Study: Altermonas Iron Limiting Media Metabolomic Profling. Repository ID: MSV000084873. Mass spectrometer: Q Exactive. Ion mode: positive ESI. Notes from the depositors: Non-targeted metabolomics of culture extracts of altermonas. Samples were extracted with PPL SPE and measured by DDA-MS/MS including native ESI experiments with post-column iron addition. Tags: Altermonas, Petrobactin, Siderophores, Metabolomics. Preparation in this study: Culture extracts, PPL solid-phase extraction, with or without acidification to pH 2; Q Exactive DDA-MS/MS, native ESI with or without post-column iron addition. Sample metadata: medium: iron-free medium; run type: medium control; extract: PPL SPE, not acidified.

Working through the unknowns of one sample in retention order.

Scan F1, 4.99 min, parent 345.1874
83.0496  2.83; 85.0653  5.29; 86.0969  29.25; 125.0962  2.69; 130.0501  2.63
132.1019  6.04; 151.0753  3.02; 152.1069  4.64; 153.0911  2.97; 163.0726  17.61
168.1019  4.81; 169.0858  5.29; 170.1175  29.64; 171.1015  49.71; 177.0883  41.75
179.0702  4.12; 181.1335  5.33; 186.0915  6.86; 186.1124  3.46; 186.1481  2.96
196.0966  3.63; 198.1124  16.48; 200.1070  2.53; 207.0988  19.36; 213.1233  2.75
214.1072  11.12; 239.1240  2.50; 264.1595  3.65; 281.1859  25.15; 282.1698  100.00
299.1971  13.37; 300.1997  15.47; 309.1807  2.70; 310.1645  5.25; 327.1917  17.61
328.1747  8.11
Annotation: Small ions: 132.1019 C6H14NO2+, 86.0969 C5H12N+, 85.0653 C5H9O+.

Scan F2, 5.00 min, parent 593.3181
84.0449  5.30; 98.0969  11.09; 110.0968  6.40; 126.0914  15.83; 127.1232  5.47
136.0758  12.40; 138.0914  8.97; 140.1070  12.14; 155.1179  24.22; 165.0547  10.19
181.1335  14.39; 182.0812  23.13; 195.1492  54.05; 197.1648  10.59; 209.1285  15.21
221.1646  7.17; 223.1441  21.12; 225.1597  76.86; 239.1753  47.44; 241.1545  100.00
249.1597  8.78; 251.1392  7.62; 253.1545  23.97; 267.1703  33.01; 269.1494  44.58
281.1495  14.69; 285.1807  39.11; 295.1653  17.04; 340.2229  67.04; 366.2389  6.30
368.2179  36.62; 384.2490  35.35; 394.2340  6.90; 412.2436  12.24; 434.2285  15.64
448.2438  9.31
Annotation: Tentative composition C29H45N4O9+. A better scan would help confirm this. Estimated probability 0.72.
Peak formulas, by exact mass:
- m/z 448.2438 C23H34N3O6+
- m/z 434.2285 C22H32N3O6+
- m/z 412.2436 C20H34N3O6+
- m/z 394.2340 C20H32N3O5+
- m/z 384.2490 C19H34N3O5+
- m/z 368.2179 C18H30N3O5+
- m/z 366.2389 C19H32N3O4+
- m/z 340.2229 C17H30N3O4+
- m/z 295.1653 C15H23N2O4+
- m/z 285.1807 C14H25N2O4+
- m/z 281.1495 C14H21N2O4+
- m/z 269.1494 C13H21N2O4+
- m/z 267.1703 C14H23N2O3+
- m/z 253.1545 C13H21N2O3+
- m/z 251.1392 C13H19N2O3+
- m/z 249.1597 C14H21N2O2+
- m/z 241.1545 C12H21N2O3+
- m/z 239.1753 C13H23N2O2+
- m/z 225.1597 C12H21N2O2+
- m/z 223.1441 C12H19N2O2+
- m/z 221.1646 C13H21N2O+
- m/z 209.1285 C11H17N2O2+
- m/z 197.1648 C11H21N2O+
- m/z 195.1492 C11H19N2O+
- m/z 182.0812 C9H12NO3+
- m/z 181.1335 C10H17N2O+
- m/z 165.0547 C9H9O3+
- m/z 155.1179 C8H15N2O+
- m/z 140.1070 C8H14NO+
- m/z 138.0914 C8H12NO+
- m/z 136.0758 C8H10NO+
- m/z 127.1232 C7H15N2+
- m/z 126.0914 C7H12NO+
- m/z 110.0968 C7H12N+
- m/z 98.0969 C6H12N+
- m/z 84.0449 C4H6NO+

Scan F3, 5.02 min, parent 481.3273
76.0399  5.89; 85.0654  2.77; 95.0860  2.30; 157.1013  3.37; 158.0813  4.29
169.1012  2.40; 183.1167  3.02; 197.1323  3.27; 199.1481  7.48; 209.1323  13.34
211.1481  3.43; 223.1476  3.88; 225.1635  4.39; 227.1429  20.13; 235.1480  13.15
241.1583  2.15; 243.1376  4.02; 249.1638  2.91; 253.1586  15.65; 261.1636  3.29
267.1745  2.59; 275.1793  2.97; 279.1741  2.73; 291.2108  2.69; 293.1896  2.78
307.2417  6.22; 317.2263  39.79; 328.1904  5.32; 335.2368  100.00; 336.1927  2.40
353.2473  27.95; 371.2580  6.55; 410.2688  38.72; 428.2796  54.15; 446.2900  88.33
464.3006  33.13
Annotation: Tentatively 7-oxo-glycodeoxycholate, CC(CCC(=O)NCC(=O)O)C1CCC2C3C(=O)CC4CC(O)CCC4(C)C3CC(O)C12C (C26H41NO6, [M+NH4]+). Estimated probability 0.61.
Chance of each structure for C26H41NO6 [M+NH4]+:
- 0.61 7-oxo-glycodeoxycholate, CC(CCC(=O)NCC(=O)O)C1CCC2C3C(=O)CC4CC(O)CCC4(C)C3CC(O)C12C
- 0.39 none of these
Peak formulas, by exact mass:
- m/z 464.3006 C26H42NO6+
- m/z 446.2900 C26H40NO5+
- m/z 428.2796 C26H38NO4+
- m/z 410.2688 C26H36NO3+
- m/z 371.2580 C24H35O3+
- m/z 353.2473 C24H33O2+
- m/z 335.2368 C24H31O+
- m/z 317.2263 C24H29+
- m/z 307.2417 C23H31+
- m/z 253.1586 C18H21O+
- m/z 243.1376 C16H19O2+
- m/z 235.1480 C18H19+
- m/z 227.1429 C16H19O+
- m/z 225.1635 C17H21+
- m/z 209.1323 C16H17+
- m/z 199.1481 C15H19+
- m/z 158.0813 C7H12NO3+
- m/z 76.0399 C2H6NO2+

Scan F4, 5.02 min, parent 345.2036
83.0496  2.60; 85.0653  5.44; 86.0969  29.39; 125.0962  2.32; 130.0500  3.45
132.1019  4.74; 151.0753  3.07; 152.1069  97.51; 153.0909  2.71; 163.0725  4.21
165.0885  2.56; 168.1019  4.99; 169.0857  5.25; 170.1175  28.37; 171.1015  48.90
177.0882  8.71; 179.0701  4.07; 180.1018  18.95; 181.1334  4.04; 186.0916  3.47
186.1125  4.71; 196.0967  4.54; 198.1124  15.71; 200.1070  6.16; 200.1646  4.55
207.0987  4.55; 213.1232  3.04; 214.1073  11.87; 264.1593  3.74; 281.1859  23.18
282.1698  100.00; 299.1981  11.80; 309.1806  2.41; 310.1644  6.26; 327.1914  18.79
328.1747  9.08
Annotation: Tentative composition C16H29N2O6+. Another ion of the same compound would help confirm this. Estimated probability 0.75.
Peak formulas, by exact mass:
- m/z 328.1747 C16H26NO6+
- m/z 327.1914 C16H27N2O5+
- m/z 310.1644 C16H24NO5+
- m/z 299.1981 C15H27N2O4+
- m/z 282.1698 C15H24NO4+
- m/z 281.1859 C15H25N2O3+
- m/z 214.1073 C10H16NO4+
- m/z 207.0987 C7H15N2O5+
- m/z 200.1646 C11H22NO2+
- m/z 200.1070 C13H14NO+
- m/z 198.1124 C10H16NO3+
- m/z 196.0967 C10H14NO3+
- m/z 186.1125 C9H16NO3+
- m/z 181.1334 C10H17N2O+
- m/z 180.1018 C10H14NO2+
- m/z 179.0701 C10H11O3+
- m/z 171.1015 C9H15O3+
- m/z 170.1175 C9H16NO2+
- m/z 169.0857 C9H13O3+
- m/z 168.1019 C9H14NO2+
- m/z 152.1069 C9H14NO+
- m/z 132.1019 C6H14NO2+
- m/z 86.0969 C5H12N+
- m/z 85.0653 C5H9O+

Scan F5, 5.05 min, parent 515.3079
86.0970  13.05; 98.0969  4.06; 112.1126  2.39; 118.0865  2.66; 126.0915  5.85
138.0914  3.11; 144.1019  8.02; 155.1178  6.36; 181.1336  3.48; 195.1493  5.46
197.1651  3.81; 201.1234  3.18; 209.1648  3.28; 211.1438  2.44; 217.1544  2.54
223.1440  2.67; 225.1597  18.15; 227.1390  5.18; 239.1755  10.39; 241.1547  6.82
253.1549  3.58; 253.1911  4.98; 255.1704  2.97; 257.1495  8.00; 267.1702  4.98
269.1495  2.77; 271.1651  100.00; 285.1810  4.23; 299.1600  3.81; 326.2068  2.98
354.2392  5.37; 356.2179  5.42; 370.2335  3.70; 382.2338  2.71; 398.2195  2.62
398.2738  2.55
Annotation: Small ions: 155.1178 C8H15N2O+, 144.1019 C7H14NO2+, 126.0915 C7H12NO+, 86.0970 C5H12N+. Candidate ion formulas, none certain: C24H43N4O8+, score 0.11.

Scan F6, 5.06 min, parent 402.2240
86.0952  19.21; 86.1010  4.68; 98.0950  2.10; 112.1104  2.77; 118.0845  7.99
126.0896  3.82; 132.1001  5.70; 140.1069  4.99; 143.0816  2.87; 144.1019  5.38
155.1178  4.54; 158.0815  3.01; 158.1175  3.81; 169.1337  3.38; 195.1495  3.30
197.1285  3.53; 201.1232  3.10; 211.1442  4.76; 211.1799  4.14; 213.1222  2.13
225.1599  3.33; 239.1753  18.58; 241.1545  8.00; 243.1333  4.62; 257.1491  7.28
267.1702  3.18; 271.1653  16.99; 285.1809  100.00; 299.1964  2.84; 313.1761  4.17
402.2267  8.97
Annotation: Small ions: 144.1019 C7H14NO2+. Candidate ion formulas, none certain: C18H32N3O7+, score 0.20.

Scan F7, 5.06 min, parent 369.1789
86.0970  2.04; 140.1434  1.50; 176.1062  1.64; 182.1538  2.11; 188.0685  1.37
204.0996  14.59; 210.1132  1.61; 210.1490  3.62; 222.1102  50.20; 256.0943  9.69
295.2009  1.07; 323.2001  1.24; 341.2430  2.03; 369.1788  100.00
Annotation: Tentatively CCCC(=O)N1CCCCC1C(=O)NC(Cc1ccccc1)C(=O)O or a related isomer (C19H26N2O4, [M+Na]+). Estimated probability 0.51.
Peak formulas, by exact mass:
- m/z 369.1788 C19H26N2NaO4+ precursor
- m/z 256.0943 C13H15NNaO3+
- m/z 222.1102 C10H17NNaO3+
- m/z 210.1490 C12H20NO2+
- m/z 204.0996 C10H15NNaO2+
- m/z 182.1538 C11H20NO+
- m/z 86.0970 C5H12N+

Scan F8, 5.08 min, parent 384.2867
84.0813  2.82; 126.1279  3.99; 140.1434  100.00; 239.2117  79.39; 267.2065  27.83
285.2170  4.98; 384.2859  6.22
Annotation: Small ions: 140.1434 C9H18N+. Candidate ion formulas, none certain: C20H38N3O4+, score 0.45.

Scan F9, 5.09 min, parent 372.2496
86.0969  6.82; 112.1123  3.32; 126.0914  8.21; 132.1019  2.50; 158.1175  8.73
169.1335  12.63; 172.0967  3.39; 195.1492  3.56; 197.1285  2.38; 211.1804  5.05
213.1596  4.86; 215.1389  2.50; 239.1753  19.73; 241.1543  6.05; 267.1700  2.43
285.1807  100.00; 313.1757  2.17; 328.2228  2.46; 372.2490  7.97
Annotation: Tentative composition C18H34N3O5+. A better scan would help confirm this. Estimated probability 0.76.
Peak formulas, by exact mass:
- m/z 372.2490 C18H34N3O5+ precursor
- m/z 285.1807 C14H25N2O4+
- m/z 241.1543 C12H21N2O3+
- m/z 239.1753 C13H23N2O2+
- m/z 213.1596 C11H21N2O2+
- m/z 211.1804 C12H23N2O+
- m/z 169.1335 C9H17N2O+
- m/z 158.1175 C8H16NO2+
- m/z 126.0914 C7H12NO+
- m/z 86.0969 C5H12N+

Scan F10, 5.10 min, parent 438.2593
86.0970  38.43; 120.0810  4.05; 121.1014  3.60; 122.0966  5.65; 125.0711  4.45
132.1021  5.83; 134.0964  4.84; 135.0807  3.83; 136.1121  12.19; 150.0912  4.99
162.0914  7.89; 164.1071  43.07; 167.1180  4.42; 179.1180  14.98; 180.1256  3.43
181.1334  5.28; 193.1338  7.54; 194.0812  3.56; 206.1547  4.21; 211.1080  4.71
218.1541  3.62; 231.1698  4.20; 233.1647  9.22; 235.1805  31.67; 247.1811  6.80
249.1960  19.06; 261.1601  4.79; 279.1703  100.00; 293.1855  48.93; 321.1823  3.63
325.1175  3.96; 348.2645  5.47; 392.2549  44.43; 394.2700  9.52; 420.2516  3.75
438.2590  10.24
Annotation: C22H36N3O6+; most likely C22H35N3O6 as [M+H]+. No structure assigned. Estimated probability 0.81.
Peak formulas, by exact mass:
- m/z 438.2590 C22H36N3O6+ precursor
- m/z 394.2700 C21H36N3O4+
- m/z 392.2549 C21H34N3O4+
- m/z 348.2645 C20H34N3O2+
- m/z 293.1855 C16H25N2O3+
- m/z 279.1703 C15H23N2O3+
- m/z 261.1601 C15H21N2O2+
- m/z 249.1960 C15H25N2O+
- m/z 247.1811 C15H23N2O+
- m/z 235.1805 C14H23N2O+
- m/z 233.1647 C14H21N2O+
- m/z 231.1698 C11H23N2O3+
- m/z 211.1080 C10H15N2O3+
- m/z 206.1547 C13H20NO+
- m/z 193.1338 C11H17N2O+
- m/z 181.1334 C10H17N2O+
- m/z 179.1180 C10H15N2O+
- m/z 167.1180 C9H15N2O+
- m/z 164.1071 C10H14NO+
- m/z 162.0914 C10H12NO+
- m/z 150.0912 C9H12NO+
- m/z 136.1121 C9H14N+
- m/z 134.0964 C9H12N+
- m/z 132.1021 C6H14NO2+
- m/z 125.0711 C6H9N2O+
- m/z 122.0966 C8H12N+
- m/z 120.0810 C8H10N+
- m/z 86.0970 C5H12N+

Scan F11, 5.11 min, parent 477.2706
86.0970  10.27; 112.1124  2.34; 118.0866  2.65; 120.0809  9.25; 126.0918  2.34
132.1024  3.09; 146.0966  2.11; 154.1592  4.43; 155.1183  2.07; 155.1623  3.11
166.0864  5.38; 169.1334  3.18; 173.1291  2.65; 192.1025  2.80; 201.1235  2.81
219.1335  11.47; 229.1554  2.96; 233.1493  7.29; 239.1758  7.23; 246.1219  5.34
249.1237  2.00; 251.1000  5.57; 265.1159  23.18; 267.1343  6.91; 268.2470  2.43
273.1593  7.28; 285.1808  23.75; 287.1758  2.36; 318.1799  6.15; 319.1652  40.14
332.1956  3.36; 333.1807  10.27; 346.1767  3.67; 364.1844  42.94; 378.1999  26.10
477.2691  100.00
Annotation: Tentative composition C22H38N4NaO6+. Another ion of the same compound would help confirm this. Estimated probability 0.81.
Peak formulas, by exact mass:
- m/z 477.2691 C22H38N4NaO6+ precursor
- m/z 378.1999 C17H29N3NaO5+
- m/z 364.1844 C16H27N3NaO5+
- m/z 333.1807 C18H25N2O4+
- m/z 319.1652 C17H23N2O4+
- m/z 287.1758 C17H23N2O2+
- m/z 285.1808 C14H25N2O4+
- m/z 273.1593 C16H21N2O2+
- m/z 267.1343 C13H19N2O4+
- m/z 265.1159 C11H18N2NaO4+
- m/z 251.1000 C10H16N2NaO4+
- m/z 249.1237 C13H17N2O3+
- m/z 246.1219 C11H17N3NaO2+
- m/z 239.1758 C13H23N2O2+
- m/z 233.1493 C10H21N2O4+
- m/z 219.1335 C9H19N2O4+
- m/z 201.1235 C9H17N2O3+
- m/z 192.1025 C11H14NO2+
- m/z 173.1291 C8H17N2O2+
- m/z 169.1334 C9H17N2O+
- m/z 166.0864 C9H12NO2+
- m/z 155.1183 C8H15N2O+
- m/z 154.1592 C10H20N+
- m/z 146.0966 C10H12N+
- m/z 132.1024 C6H14NO2+
- m/z 126.0918 C7H12NO+
- m/z 120.0809 C8H10N+
- m/z 118.0866 C5H12NO2+
- m/z 112.1124 C7H14N+
- m/z 86.0970 C5H12N+

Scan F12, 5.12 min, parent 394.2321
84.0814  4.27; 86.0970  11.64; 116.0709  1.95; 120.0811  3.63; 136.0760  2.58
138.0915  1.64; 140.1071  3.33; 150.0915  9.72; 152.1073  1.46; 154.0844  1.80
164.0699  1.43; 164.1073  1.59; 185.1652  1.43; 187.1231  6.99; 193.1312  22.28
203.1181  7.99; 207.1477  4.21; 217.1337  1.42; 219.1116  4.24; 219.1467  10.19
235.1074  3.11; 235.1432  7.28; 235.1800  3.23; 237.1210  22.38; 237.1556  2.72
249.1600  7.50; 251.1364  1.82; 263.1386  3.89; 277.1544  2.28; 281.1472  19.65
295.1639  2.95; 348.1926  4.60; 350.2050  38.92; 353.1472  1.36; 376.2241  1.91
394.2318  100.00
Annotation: Tentative composition C18H33N3NaO5+. Estimated probability 0.72.
Peak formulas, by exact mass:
- m/z 394.2318 C18H33N3NaO5+ precursor
- m/z 350.2050 C16H29N3NaO4+
- m/z 295.1639 C13H24N2NaO4+
- m/z 281.1472 C12H22N2NaO4+
- m/z 277.1544 C15H21N2O3+
- m/z 251.1364 C11H20N2NaO3+
- m/z 249.1600 C14H21N2O2+
- m/z 237.1210 C10H18N2NaO3+
- m/z 235.1800 C14H23N2O+
- m/z 235.1432 C13H19N2O2+
- m/z 219.1467 C11H20N2NaO+
- m/z 207.1477 C10H20N2NaO+
- m/z 203.1181 C12H15N2O+
- m/z 193.1312 C9H18N2NaO+
- m/z 187.1231 C12H15N2+
- m/z 164.1073 C10H14NO+
- m/z 154.0844 C6H13NNaO2+
- m/z 150.0915 C9H12NO+
- m/z 140.1071 C8H14NO+
- m/z 138.0915 C8H12NO+
- m/z 136.0760 C8H10NO+
- m/z 120.0811 C8H10N+
- m/z 116.0709 C5H10NO2+
- m/z 86.0970 C5H12N+
- m/z 84.0814 C5H10N+

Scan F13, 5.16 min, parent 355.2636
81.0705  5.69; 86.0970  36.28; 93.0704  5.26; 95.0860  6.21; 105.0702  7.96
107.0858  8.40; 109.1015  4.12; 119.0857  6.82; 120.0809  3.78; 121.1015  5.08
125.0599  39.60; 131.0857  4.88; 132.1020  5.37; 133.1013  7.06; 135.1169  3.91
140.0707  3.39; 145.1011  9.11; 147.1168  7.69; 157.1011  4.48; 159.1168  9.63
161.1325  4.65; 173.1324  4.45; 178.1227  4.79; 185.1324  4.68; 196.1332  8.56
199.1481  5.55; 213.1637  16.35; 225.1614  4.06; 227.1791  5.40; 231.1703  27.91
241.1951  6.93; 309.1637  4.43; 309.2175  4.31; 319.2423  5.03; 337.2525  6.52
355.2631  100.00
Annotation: Losses from the precursor: H2O to 337.2525, 2 H2O to 319.2423. Small ions: 173.1324 C13H17+, 161.1325 C12H17+, 159.1168 C12H15+, 157.1011 C12H13+, 147.1168 C11H15+, 145.1011 C11H13+, 140.0707 C7H10NO2+, 135.1169 C10H15+, 133.1013 C10H13+, 132.1020 C6H14NO2+, 131.0857 C10H11+, 125.0599 C7H9O2+, 121.1015 C9H13+, 120.0809 C8H10N+, 119.0857 C9H11+, 109.1015 C8H13+, 107.0858 C8H11+, 105.0702 C8H9+, 95.0860 C7H11+, 93.0704 C7H9+, 86.0970 C5H12N+, 81.0705 C6H9+.

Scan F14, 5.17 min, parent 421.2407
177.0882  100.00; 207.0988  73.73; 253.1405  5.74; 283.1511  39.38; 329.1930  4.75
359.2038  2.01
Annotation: [M+H]+ of C16H32N6O7, probably COCOCN(COC)c1nc(N(COC)COC)nc(N(COC)COC)n1. Estimated probability 0.76.
Chance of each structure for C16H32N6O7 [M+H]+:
- 0.76 COCOCN(COC)c1nc(N(COC)COC)nc(N(COC)COC)n1
- 0.24 none of these
Peak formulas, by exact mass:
- m/z 329.1930 C13H25N6O4+
- m/z 283.1511 C10H23N2O7+
- m/z 253.1405 C9H21N2O6+
- m/z 207.0988 C8H11N6O+
- m/z 177.0882 C7H9N6+

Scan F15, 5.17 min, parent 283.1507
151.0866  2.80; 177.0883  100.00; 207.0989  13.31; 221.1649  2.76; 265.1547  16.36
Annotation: Not annotated.

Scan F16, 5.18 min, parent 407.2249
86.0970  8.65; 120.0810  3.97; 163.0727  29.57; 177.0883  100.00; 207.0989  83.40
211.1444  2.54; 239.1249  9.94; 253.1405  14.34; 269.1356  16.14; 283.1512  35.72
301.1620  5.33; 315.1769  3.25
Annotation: C15H31N6O7+; most likely C15H30N6O7 as [M+H]+. No structure assigned. Estimated probability 0.75.
Chance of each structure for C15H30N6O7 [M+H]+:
- 0.49 COCOCN(COC)c1nc(N(CO)COC)nc(N(COC)COC)n1
- 0.51 none of these
Peak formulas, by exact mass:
- m/z 301.1620 C11H21N6O4+
- m/z 283.1512 C10H23N2O7+
- m/z 269.1356 C9H21N2O7+
- m/z 253.1405 C9H21N2O6+
- m/z 239.1249 C8H19N2O6+
- m/z 207.0989 C8H11N6O+
- m/z 177.0883 C7H9N6+
- m/z 163.0727 C6H7N6+
- m/z 86.0970 C5H12N+
